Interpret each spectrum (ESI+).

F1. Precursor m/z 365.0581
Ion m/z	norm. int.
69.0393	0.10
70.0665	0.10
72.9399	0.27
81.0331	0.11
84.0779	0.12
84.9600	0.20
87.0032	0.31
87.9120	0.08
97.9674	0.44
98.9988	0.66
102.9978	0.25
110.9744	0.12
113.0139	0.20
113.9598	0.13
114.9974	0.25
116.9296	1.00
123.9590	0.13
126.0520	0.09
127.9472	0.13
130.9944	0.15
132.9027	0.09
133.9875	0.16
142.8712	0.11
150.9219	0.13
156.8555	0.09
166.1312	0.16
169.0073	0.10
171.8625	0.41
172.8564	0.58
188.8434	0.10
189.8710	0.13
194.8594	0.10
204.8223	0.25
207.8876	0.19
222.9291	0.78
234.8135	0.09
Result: Likely inorganic or metal-containing ion. (p = 0.65). Retention 0.6 min.

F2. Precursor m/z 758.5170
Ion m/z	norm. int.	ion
86.0972	0.26	C5H12N+
124.9999	0.20	C2H6O4P+
184.0746	1.00
Result: Tentatively the lipid PC 36:7 (C44H74NO8P, [M+H-H2O]+). A better scan would help confirm this. (p = 0.69). Retention 5.2 min.

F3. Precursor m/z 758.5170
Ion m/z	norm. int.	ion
86.0972	0.24	C5H12N+
124.9999	0.18	C2H6O4P+
184.0746	1.00
Result: Tentatively the lipid PC 36:7 (C44H74NO8P, [M+H-H2O]+). A better scan would help confirm this. (p = 0.60). Retention 5.2 min.

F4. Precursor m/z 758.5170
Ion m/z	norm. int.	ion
86.0972	0.26	C5H12N+
124.9999	0.19	C2H6O4P+
184.0746	1.00
Result: Tentatively the lipid PC 36:7 (C44H74NO8P, [M+H-H2O]+). A better scan would help confirm this. (p = 0.68). Retention 5.3 min.

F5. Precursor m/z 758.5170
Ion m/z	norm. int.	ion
86.0953	0.23	C5H12N+
124.9999	0.18	C2H6O4P+
184.0718	1.00	C5H15NO4P+
Result: Likely the lipid PC 36:7 (C44H74NO8P, [M+H-H2O]+). A better scan would help confirm this. (p = 0.72). Retention 5.4 min.

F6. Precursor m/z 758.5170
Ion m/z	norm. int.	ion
86.0953	0.22	C5H12N+
124.9999	0.16	C2H6O4P+
184.0718	1.00	C5H15NO4P+
Result: Likely the lipid PC 36:7 (C44H74NO8P, [M+H-H2O]+). A better scan would help confirm this. (p = 0.75). Retention 5.4 min.

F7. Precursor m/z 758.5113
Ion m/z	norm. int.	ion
86.0953	0.23	C5H12N+
124.9999	0.16	C2H6O4P+
184.0746	1.00
Result: Likely the lipid PC 36:7 (C44H74NO8P, [M+H-H2O]+). (p = 0.81). Retention 5.5 min.

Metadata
Species: Allium sativum
Mass spectrometer: Xevo G2-S QTof
Preparation in this study: Fresh cloves crushed in absolute ethanol (3:10 g/mL), soaked 3 days, dried and resuspended in methanol at 1 mg/mL; UPLC fluoro-phenyl column, positive ESI, Xevo G2-XS QTof, DDA.
Latitude and longitude as deposited: 32.88 N, 117.23 W
Setting: Batanes, authenticated native cultivar
Extract: ethanol (100%)
Material: garlic cloves
Dataset: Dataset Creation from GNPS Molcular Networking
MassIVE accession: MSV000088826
